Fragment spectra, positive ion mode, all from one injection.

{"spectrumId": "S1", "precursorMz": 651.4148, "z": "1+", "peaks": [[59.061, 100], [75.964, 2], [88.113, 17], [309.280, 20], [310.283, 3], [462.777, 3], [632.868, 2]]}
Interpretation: Small ions: 88.113 C5H14N+, 59.061 C2H7N2+. Retention time: 2.7 min.

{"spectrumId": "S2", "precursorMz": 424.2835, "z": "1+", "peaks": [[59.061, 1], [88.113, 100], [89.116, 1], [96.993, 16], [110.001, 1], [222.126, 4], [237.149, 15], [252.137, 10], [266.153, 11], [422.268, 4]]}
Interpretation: Candidate ion formulas, none certain: C20H43NO6P+ 0.54. Top candidate: [M+H]+ of C20H42NO6P. Small ions: 88.113 C5H14N+. Retention time: 2.7 min.

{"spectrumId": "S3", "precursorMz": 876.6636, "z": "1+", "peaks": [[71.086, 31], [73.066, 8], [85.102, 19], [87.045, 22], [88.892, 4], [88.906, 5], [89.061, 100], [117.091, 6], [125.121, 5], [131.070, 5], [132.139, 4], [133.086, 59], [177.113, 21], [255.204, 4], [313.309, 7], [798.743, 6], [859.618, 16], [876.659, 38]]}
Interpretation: Tentatively CCCCCCCCCCCCCCCCOCCOCCOCCOCCOCCOCCOCCOCCOCCOCCOCCOCCOCCOCCO or a related isomer (C44H90O15, [M+NH4]+). Class: Organooxygen compounds. Retention time: 3.0 min.
Ranked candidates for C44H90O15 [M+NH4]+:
- CCCCCCCCCCCCCCCCOCCOCCOCCOCCOCCOCCOCCOCCOCCOCCOCCOCCOCCOCCO 0.59
- other 0.41

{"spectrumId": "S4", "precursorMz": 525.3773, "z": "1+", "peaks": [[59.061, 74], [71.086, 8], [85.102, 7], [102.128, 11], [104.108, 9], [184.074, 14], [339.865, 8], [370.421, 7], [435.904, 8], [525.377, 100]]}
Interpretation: Small ions: 104.108 C5H14NO+, 102.128 C6H16N+, 59.061 C2H7N2+. Retention time: 3.0 min.

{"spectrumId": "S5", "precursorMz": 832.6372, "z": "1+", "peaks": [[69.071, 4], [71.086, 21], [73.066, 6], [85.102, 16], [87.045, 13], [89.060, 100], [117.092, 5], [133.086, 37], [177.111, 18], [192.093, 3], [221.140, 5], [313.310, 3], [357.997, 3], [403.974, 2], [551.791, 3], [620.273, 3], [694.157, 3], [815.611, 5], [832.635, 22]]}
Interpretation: Tentatively CCCCCCCCCCCCCCCCOCCOCCOCCOCCOCCOCCOCCOCCOCCOCCOCCOCCOCCO or a related isomer (C42H86O14, [M+NH4]+). Class: Organooxygen compounds. Retention time: 3.0 min.
Ranked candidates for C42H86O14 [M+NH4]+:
- CCCCCCCCCCCCCCCCOCCOCCOCCOCCOCCOCCOCCOCCOCCOCCOCCOCCOCCO 0.56
- other 0.44

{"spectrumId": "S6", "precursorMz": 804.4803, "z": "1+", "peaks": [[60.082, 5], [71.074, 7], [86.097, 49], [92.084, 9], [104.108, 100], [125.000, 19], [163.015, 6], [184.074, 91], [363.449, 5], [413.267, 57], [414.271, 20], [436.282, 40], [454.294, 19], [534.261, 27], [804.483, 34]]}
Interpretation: Small ions: 104.108 C5H14NO+, 86.097 C5H12N+. Commonly read as 104.108 (choline), though other structures fit. Retention time: 3.1 min.

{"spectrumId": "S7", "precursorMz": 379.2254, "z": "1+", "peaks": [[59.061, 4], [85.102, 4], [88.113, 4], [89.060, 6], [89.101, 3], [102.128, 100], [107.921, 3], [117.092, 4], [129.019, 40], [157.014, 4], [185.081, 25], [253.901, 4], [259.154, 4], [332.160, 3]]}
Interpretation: Candidate ion formulas, none certain: C17H35N2O5S+ 0.16. Small ions: 102.128 C6H16N+, 89.060 C4H9O2+. Retention time: 3.1 min.

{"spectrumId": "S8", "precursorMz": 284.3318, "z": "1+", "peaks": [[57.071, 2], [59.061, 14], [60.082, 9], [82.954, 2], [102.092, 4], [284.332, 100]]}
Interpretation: Composition C19H42N+; not identified further. Retention time: 3.2 min.

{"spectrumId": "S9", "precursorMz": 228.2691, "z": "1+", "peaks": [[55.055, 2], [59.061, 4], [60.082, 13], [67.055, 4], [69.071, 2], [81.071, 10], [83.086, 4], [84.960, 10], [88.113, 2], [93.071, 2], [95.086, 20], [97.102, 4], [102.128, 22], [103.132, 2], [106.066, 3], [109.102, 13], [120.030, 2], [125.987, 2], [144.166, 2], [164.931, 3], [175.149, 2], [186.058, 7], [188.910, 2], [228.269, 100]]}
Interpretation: Composition C15H34N+; not identified further. Retention time: 3.2 min.

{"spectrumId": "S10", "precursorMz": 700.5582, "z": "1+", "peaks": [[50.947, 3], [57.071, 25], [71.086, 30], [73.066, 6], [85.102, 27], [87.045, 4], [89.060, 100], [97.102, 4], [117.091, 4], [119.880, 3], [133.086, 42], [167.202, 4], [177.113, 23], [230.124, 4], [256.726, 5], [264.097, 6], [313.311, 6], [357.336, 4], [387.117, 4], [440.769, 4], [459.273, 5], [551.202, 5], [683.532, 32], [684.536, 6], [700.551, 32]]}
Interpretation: Tentatively CCCCCCCCCCCCCCCCOCCOCCOCCOCCOCCOCCOCCOCCOCCOCCO or a related isomer (C36H74O11, [M+NH4]+). Retention time: 3.2 min.
Ranked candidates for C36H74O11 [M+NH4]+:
- CCCCCCCCCCCCCCCCOCCOCCOCCOCCOCCOCCOCCOCCOCCOCCO 0.40
- other 0.60

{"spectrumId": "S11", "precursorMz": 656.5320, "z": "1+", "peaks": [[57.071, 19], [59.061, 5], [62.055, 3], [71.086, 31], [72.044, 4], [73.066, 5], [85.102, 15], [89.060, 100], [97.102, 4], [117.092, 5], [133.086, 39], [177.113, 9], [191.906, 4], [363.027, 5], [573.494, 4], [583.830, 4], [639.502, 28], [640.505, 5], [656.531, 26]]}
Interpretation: Tentatively CCCCCCCCCCCCCCCCOCCOCCOCCOCCOCCOCCOCCOCCOCCO or a related isomer (C34H70O10, [M+NH4]+). Retention time: 3.3 min.
Ranked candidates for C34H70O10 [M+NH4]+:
- CCCCCCCCCCCCCCCCOCCOCCOCCOCCOCCOCCOCCOCCOCCO 0.62
- other 0.38

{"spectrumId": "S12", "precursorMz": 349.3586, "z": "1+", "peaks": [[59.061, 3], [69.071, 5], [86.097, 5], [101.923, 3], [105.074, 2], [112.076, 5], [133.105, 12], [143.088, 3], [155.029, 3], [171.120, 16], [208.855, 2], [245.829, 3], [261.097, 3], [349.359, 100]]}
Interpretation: Small ions: 112.076 C6H10NO+, 86.097 C5H12N+, 69.071 C5H9+. Commonly read as 86.097 (leucine or isoleucine immonium), though other structures fit. Retention time: 3.3 min.

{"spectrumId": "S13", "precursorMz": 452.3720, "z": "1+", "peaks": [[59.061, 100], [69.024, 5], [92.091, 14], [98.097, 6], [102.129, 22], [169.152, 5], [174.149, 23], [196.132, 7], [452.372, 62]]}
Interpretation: Composition C25H51NNaO4+; not identified further. Another ion of the same compound would help confirm this. Retention time: 3.4 min.

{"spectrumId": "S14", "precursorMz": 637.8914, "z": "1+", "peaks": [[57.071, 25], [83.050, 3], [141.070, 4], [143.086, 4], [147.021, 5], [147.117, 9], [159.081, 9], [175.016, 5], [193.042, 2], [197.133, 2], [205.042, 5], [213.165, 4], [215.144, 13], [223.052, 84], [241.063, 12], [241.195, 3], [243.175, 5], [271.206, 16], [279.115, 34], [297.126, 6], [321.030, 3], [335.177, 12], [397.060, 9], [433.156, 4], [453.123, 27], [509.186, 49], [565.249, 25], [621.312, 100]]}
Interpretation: Small ions: 147.117 C11H15+, 57.071 C4H9+. Retention time: 3.9 min.

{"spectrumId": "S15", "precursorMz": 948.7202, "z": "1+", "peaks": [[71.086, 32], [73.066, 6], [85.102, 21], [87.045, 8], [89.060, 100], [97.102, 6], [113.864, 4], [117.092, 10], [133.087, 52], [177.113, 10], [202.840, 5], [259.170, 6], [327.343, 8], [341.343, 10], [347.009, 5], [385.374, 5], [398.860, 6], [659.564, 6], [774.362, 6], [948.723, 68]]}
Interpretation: C48H102NO16+; most likely C48H98O16 as [M+NH4]+. No structure assigned. Class: Organooxygen compounds. Retention time: 3.9 min.
Ranked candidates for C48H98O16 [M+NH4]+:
- CCCCCCCCCCCCCCCCCCOCCOCCOCCOCCOCCOCCOCCOCCOCCOCCOCCOCCOCCOCCOCCO 0.48
- other 0.52

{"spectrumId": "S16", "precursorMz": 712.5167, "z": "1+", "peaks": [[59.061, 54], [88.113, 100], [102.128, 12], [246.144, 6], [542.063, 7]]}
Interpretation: Small ions: 102.128 C6H16N+, 88.113 C5H14N+, 59.061 C2H7N2+. Retention time: 4.3 min.

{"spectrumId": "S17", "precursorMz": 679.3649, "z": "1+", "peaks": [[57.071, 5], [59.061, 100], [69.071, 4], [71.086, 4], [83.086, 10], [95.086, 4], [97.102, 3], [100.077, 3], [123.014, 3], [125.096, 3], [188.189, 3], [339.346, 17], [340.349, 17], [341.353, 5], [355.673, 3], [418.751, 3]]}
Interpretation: Ion formula probably C35H57N2O7P2+. Another ion of the same compound would help confirm this. Retention time: 4.6 min.

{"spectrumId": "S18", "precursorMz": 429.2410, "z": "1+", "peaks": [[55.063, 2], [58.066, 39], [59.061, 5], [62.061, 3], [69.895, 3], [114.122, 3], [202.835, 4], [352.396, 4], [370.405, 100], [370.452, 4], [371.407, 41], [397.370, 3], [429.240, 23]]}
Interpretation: Small ions: 59.061 C2H7N2+, 58.066 C3H8N+. Retention time: 4.8 min.

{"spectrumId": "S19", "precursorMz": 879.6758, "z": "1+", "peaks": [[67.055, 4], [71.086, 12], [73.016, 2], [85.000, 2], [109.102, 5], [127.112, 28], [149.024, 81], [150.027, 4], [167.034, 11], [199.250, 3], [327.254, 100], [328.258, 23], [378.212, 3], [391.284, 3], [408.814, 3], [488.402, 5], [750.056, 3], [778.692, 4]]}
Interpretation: Small ions: 127.112 C8H15O+, 71.086 C5H11+. Retention time: 4.9 min.

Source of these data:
Sample origin: Homo sapiens
Extract: chloroform/methanol (2:1)
Material: plasma
Method: positive mode (ESI+)
Title: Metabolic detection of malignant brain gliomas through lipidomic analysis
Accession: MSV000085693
